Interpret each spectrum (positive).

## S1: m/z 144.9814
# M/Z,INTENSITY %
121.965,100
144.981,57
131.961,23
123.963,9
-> Reads as inorganic or metal-containing ion. Observed at 8.3 min.

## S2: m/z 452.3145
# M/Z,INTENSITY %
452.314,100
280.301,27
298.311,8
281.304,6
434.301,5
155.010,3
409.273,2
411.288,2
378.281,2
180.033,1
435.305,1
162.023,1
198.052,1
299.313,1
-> Best ion formula, uncertain: C22H47NO6P+. A better scan would help confirm this. Observed at 8.3 min.

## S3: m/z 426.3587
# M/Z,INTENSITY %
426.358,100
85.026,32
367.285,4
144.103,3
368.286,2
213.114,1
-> Composition C25H48NO4+; not identified further. A better scan would help confirm this. Observed at 8.2 min.

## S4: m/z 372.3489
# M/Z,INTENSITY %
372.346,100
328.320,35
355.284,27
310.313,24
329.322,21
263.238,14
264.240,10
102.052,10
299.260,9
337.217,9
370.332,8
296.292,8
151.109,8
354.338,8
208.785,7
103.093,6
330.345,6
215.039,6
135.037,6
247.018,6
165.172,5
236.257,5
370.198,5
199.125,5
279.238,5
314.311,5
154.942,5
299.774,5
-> Composition C22H46NO3+; not identified further. A better scan would help confirm this. Observed at 8.3 min.

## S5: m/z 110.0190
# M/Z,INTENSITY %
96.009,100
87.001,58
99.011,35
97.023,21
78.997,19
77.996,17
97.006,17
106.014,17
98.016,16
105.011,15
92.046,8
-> Probably not a sample metabolite as such: magnesium adduct ion, MgC2H7O2Na+. Observed at 8.2 min.

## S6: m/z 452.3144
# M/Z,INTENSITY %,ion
452.315,100,precursor
280.300,29,C19H38N+
298.310,8,C19H40NO+
434.303,5,C22H45NO5P+
281.303,4,
155.009,4,C3H8O5P+
378.278,3,
409.272,2,C20H42O6P+
198.053,2,C5H13NO5P+
299.314,1,
-> Tentatively the lipid LPE O-17:1 (C22H46NO6P, [M+H]+). Observed at 8.3 min.

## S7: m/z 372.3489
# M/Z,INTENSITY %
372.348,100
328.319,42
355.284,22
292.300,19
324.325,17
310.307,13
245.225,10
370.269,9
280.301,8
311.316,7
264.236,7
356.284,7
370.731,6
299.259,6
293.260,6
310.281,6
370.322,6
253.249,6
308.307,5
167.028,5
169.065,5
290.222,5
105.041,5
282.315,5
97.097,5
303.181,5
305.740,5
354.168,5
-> Best ion formula, uncertain: C22H46NO3+. A better scan would help confirm this. Observed at 8.3 min.

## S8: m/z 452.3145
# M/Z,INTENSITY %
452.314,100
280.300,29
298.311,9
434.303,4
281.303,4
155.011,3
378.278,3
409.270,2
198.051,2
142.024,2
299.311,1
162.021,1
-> Best ion formula, uncertain: C22H47NO6P+. A better scan would help confirm this. Observed at 8.3 min.

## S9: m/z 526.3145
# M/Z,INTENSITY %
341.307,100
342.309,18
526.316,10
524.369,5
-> Composition C24H49NO9P+; not identified further. A better scan would help confirm this. Observed at 8.2 min.

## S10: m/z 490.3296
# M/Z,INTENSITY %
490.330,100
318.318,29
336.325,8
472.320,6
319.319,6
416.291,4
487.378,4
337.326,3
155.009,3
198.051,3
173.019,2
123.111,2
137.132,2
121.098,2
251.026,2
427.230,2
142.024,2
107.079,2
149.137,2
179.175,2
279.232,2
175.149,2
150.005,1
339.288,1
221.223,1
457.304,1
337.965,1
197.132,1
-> Best ion formula, uncertain: C25H49NO6P+. Observed at 8.3 min.

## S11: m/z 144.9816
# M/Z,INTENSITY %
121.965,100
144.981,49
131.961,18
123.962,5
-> Reads as inorganic or metal-containing ion. Observed at 8.3 min.

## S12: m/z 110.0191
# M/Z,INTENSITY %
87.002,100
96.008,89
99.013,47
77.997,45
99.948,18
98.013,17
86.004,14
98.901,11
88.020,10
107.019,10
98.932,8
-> Probably not a sample metabolite as such: magnesium adduct ion, MgC2H7O2Na+. Observed at 8.2 min.

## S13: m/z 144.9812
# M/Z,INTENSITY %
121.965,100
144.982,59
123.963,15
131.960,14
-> Reads as inorganic or metal-containing ion. Observed at 8.3 min.

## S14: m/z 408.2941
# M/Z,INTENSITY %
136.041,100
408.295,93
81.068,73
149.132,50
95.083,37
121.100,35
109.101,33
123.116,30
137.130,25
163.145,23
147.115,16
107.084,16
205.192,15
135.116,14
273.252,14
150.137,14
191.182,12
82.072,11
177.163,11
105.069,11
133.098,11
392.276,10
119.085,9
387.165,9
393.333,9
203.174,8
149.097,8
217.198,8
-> Fragments with one fitting formula: 149.132 C11H17+, 135.116 C10H15+, 123.116 C9H15+, 121.100 C9H13+, 119.085 C9H11+, 109.101 C8H13+. Observed at 8.2 min.

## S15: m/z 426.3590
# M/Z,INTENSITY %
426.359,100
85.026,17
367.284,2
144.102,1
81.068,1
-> Composition C25H48NO4+; not identified further. A better scan would help confirm this. Observed at 8.2 min.

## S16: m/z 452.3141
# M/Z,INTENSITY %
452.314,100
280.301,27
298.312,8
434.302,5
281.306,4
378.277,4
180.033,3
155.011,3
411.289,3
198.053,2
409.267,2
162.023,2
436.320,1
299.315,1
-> Best ion formula, uncertain: C22H47NO6P+. A better scan would help confirm this. Observed at 8.2 min.

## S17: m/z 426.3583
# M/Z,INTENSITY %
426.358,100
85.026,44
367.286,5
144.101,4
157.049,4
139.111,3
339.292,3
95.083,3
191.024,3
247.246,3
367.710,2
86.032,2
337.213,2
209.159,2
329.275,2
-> Composition C25H48NO4+; not identified further. Observed at 8.2 min.

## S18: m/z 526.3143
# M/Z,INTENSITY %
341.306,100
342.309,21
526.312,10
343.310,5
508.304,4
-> Composition C24H49NO9P+; not identified further. A better scan would help confirm this. Observed at 8.3 min.

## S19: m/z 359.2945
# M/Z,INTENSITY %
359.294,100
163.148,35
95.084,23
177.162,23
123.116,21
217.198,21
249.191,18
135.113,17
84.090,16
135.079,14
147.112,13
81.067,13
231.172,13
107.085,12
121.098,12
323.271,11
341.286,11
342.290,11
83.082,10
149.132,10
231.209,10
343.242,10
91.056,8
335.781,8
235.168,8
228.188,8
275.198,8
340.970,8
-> Composition C24H39O2+; not identified further. Observed at 8.2 min.

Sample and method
Source: Mus musculus
MS platform: maXis
Study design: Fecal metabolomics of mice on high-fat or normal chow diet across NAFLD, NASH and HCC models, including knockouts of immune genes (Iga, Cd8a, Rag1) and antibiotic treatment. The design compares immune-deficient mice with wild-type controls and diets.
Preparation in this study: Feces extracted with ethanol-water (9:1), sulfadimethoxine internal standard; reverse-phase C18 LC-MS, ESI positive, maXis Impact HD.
Treatment: high-fat diet
Material: feces
Health: NASH, obesity, no IgA
Genotype: Iga knockout
Antibiotics: none
Extract: ethanol-water (9:1)
Time: 6 months
Strain: C57Bl/6
Method: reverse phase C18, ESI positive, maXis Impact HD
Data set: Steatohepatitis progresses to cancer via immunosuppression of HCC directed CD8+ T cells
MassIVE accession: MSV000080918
